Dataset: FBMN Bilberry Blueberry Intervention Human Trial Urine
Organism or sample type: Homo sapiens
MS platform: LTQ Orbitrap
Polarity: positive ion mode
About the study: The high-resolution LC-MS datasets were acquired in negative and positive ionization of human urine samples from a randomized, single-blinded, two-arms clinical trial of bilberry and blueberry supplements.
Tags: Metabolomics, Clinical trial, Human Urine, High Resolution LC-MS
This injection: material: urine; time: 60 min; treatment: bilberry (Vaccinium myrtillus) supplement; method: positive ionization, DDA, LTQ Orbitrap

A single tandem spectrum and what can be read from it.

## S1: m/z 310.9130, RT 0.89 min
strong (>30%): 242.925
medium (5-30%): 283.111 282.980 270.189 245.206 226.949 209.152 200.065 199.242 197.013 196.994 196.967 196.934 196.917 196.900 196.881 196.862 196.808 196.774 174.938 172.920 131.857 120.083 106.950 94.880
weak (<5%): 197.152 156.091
Likely inorganic or metal-containing ion.
